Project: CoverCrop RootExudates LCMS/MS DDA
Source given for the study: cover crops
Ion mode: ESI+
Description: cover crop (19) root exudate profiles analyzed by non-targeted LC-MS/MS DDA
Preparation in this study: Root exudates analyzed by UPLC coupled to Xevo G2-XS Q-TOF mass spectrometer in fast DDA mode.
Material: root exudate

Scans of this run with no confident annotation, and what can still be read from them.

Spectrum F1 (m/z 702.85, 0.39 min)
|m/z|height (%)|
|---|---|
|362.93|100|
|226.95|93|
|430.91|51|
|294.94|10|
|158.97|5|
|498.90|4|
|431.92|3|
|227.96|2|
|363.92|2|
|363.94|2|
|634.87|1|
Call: Likely salt cluster ion: C7H9N2O21Na9K+. (p = 0.57)

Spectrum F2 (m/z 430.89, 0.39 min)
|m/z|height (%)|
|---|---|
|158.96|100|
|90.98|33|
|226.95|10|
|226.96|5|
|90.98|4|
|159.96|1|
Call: Likely inorganic or metal-containing ion. (p = 0.80)

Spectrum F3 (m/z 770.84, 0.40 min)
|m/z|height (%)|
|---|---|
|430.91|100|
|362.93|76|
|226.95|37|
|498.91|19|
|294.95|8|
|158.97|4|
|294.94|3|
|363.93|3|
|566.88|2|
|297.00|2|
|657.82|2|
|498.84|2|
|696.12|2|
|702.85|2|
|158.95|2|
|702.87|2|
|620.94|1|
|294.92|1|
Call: Likely salt cluster ion: C11H7O18F6Na10+. (p = 0.90)

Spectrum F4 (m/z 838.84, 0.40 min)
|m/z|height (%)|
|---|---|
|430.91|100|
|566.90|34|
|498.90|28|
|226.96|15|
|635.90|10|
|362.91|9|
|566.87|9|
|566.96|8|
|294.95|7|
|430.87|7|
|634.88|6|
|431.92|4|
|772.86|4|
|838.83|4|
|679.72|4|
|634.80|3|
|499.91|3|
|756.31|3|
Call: Likely salt cluster ion: C12H8O20F6Na11+. A better scan would help confirm this. (p = 0.91)

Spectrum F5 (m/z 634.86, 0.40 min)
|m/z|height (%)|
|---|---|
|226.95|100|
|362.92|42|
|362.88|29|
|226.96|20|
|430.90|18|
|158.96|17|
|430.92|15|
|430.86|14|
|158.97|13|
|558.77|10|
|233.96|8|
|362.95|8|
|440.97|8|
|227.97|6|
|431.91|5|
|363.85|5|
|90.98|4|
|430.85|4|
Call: Likely inorganic or metal-containing ion. (p = 0.65)

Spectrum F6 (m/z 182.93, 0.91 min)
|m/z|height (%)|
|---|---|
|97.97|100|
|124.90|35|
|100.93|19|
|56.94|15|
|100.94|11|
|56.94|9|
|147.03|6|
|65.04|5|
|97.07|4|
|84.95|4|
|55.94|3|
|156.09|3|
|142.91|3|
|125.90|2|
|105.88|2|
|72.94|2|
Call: Likely inorganic or metal-containing ion. (p = 0.80)

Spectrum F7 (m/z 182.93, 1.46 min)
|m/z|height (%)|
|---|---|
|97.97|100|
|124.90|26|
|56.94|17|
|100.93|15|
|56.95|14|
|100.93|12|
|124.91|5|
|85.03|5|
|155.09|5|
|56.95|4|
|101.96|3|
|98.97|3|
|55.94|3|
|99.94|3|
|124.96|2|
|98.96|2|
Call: Likely inorganic or metal-containing ion. (p = 0.80)

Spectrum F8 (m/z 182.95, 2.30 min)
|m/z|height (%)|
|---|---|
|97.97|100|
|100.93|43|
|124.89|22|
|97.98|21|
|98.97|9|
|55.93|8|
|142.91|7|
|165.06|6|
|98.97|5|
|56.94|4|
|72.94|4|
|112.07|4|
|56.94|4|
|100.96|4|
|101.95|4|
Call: Likely inorganic or metal-containing ion. (p = 0.80)

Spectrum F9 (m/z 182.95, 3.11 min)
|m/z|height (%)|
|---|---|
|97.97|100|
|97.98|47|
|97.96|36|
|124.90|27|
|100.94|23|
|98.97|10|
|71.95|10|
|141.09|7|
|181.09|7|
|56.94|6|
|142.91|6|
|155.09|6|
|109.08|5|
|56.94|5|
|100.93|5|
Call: Likely inorganic or metal-containing ion. A better scan would help confirm this. (p = 0.78)

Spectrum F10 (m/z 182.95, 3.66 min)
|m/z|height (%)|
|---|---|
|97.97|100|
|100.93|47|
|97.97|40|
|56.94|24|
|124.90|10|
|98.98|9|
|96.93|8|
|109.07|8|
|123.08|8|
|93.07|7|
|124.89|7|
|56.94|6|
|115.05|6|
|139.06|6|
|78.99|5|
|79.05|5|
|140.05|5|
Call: Likely inorganic or metal-containing ion. (p = 0.80)

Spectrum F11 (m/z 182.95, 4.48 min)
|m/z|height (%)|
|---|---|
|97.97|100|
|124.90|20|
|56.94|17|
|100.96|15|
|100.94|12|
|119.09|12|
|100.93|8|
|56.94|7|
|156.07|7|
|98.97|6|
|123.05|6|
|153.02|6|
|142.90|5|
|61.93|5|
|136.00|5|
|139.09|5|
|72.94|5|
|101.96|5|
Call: Likely inorganic or metal-containing ion. (p = 0.80)

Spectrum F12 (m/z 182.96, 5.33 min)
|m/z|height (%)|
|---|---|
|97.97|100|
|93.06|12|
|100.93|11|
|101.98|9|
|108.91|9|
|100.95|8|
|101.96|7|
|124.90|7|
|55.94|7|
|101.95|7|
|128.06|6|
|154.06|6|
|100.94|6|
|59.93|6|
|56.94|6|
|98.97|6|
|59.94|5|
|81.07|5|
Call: Likely inorganic or metal-containing ion. (p = 0.65)

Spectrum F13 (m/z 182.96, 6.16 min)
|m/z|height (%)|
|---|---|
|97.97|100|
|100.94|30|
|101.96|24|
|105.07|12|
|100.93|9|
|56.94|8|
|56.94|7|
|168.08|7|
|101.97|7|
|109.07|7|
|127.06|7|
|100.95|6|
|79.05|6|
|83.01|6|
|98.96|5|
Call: Likely inorganic or metal-containing ion. (p = 0.65)

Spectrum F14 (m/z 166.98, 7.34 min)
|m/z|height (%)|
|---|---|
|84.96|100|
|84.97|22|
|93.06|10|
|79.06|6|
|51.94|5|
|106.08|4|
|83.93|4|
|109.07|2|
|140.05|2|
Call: Likely inorganic or metal-containing ion. (p = 0.80)

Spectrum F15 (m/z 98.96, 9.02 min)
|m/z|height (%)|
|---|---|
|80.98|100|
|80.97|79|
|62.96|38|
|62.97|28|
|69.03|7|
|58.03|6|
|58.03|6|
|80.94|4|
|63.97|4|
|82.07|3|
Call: Likely inorganic or metal-containing ion. (p = 0.80)

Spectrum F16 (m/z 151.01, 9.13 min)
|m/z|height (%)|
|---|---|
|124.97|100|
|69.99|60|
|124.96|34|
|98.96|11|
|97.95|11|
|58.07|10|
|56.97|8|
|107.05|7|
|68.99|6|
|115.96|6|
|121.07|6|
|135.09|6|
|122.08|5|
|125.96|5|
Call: Likely inorganic or metal-containing ion. (p = 0.80)

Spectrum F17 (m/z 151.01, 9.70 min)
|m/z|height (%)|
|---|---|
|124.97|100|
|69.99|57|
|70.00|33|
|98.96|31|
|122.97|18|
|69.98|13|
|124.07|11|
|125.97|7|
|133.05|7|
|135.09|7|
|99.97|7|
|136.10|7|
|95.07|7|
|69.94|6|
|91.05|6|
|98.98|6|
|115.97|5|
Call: Likely inorganic or metal-containing ion. A better scan would help confirm this. (p = 0.78)

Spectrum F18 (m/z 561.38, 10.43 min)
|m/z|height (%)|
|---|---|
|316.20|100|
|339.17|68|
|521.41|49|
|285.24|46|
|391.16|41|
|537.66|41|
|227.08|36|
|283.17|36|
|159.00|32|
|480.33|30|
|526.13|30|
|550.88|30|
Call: Best ion formula, uncertain: C31H54NaO7+. Another ion of the same compound would help confirm this.

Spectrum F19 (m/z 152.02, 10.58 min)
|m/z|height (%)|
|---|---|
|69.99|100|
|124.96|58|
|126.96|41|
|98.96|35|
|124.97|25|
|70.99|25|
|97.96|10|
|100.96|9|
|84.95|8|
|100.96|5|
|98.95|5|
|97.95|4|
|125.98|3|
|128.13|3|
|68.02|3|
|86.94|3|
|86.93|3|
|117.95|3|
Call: Likely inorganic or metal-containing ion. (p = 0.80)

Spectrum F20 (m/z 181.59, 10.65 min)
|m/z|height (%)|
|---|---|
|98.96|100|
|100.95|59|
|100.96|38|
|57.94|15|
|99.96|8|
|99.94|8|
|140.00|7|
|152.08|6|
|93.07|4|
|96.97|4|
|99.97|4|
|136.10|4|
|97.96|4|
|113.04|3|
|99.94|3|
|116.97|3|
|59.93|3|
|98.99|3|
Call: Likely inorganic or metal-containing ion. (p = 0.80)

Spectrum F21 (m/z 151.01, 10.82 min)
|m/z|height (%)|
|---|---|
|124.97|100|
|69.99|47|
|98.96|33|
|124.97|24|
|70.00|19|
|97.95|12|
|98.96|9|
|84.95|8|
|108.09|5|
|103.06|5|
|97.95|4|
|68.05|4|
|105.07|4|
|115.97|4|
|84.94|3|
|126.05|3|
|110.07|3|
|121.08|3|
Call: Likely inorganic or metal-containing ion. (p = 0.80)

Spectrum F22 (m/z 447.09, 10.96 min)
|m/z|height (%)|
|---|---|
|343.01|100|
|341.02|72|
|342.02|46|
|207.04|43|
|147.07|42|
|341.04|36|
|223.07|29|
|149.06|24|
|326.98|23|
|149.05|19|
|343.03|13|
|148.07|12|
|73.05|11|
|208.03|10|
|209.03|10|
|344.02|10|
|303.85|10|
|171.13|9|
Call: Likely siloxane background ion. A better scan would help confirm this. (p = 0.93)

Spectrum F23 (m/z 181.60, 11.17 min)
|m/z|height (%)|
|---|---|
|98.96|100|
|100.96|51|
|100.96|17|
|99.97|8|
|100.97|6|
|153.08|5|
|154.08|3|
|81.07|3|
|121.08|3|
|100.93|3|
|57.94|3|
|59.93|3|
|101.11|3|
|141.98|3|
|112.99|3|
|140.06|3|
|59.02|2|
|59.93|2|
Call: Likely inorganic or metal-containing ion. (p = 0.80)

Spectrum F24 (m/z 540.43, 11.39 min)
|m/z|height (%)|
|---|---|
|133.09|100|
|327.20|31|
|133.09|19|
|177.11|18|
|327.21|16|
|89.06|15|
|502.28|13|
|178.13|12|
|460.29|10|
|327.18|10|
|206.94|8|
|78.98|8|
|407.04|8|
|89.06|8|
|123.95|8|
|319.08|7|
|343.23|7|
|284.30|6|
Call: Best ion formula, uncertain: C31H58NO6+. This spectrum alone may not be enough to confirm it. (p = 0.63)

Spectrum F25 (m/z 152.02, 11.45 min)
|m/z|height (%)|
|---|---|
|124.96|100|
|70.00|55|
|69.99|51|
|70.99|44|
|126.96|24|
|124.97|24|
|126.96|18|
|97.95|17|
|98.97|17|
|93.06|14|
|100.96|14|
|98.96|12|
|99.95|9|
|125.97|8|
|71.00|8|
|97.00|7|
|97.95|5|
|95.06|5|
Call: Likely inorganic or metal-containing ion. (p = 0.80)
